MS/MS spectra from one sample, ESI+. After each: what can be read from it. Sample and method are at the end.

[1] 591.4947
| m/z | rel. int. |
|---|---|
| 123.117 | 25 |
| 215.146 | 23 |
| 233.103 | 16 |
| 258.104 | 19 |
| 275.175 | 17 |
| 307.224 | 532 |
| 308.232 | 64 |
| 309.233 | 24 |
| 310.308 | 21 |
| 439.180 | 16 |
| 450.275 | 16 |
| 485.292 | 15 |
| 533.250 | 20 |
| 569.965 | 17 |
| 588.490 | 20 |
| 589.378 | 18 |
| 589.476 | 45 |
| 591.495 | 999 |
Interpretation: Tentative composition C35H68NaO5+. Confidence 0.66. Retention 603 s.
Fragment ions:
123.117 C9H15+
591.495 C35H68NaO5+ precursor

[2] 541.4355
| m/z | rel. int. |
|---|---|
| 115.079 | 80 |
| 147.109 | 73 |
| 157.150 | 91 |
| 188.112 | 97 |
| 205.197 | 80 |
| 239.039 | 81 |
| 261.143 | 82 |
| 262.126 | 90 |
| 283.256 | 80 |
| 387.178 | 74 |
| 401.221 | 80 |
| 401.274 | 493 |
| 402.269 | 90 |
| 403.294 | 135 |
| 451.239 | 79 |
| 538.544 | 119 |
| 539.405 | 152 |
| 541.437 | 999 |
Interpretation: Tentative composition C30H63NaO4P+. This ion alone may not settle the call. Retention 605 s.

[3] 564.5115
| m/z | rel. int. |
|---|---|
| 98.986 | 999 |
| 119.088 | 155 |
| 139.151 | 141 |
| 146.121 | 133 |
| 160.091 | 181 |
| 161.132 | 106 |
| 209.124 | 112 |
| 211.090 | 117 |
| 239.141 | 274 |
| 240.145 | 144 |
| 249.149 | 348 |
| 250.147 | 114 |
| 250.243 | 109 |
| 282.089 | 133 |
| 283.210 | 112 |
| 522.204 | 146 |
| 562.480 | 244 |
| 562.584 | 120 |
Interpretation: Tentative composition C32H71NO4P+. Retention 606 s.

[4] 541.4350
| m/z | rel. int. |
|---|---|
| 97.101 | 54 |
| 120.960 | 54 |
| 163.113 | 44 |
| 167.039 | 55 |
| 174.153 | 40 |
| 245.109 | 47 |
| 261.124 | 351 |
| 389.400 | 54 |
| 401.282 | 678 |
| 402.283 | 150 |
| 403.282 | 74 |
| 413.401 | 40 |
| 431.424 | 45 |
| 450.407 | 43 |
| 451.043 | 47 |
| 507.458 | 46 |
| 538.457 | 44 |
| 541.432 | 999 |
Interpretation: Tentative composition C30H63NaO4P+. This ion alone may not settle the call. Retention 607 s.

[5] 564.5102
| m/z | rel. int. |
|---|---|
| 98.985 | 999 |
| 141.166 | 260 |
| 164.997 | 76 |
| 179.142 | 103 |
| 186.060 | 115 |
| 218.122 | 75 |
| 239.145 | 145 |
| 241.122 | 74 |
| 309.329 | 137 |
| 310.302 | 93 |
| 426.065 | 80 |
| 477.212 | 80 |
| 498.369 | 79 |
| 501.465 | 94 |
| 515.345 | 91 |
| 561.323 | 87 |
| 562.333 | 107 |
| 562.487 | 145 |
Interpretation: Tentative composition C32H71NO4P+. This scan alone may not settle the call. Confidence 0.70. Retention 607 s.
Possible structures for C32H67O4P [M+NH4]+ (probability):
Dihexadecyl hydrogen phosphate, CCCCCCCCCCCCCCCCOP(=O)(O)OCCCCCCCCCCCCCCCC, p=24%
none of these, p=76%
Fragment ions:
98.985 H4O4P+
179.142 C12H19O+

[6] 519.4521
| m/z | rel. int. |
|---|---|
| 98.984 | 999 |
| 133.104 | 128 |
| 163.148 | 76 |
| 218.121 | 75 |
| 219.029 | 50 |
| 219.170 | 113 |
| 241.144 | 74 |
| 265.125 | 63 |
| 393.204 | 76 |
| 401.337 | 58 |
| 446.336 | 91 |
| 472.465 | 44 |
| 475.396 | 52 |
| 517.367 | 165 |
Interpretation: Tentative composition C30H64O4P+. This scan alone may not settle the call. Confidence 0.78. Retention 609 s.
Possible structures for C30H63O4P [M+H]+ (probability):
tris-decyl phosphate, CCCCCCCCCCOP(=O)(OCCCCCCCCCC)OCCCCCCCCCC, p=15%
none of these, p=85%
Fragment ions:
98.984 H4O4P+
163.148 C12H19+

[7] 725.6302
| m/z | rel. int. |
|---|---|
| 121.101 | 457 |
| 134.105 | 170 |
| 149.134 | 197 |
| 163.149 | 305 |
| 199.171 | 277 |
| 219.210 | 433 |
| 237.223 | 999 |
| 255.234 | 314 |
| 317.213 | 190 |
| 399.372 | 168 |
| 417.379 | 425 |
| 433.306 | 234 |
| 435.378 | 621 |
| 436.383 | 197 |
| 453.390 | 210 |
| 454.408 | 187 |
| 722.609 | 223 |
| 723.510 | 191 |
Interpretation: By mass alone: 163.149 C12H19+, 121.101 C9H13+. Retention 611 s.

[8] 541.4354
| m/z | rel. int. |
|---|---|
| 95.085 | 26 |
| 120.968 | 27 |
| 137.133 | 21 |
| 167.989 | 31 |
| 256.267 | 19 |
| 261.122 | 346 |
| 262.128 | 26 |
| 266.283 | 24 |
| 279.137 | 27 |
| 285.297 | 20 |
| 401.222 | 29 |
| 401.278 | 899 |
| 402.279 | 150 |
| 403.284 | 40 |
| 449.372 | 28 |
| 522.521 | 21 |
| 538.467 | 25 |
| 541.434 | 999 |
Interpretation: Tentative composition C30H63NaO4P+. This ion alone may not settle the call. Confidence 0.59. Retention 613 s.
Fragment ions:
261.122 C10H23NaO4P+
401.278 C20H43NaO4P+
541.434 C30H63NaO4P+ precursor

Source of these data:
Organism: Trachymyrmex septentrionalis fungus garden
Mass spectrometer: maXis
Material: fungus garden
Latitude and longitude as deposited: 34.92 N, 79.35 W
Method: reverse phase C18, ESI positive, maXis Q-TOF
Extract: dichloromethane-methanol 2:1
Data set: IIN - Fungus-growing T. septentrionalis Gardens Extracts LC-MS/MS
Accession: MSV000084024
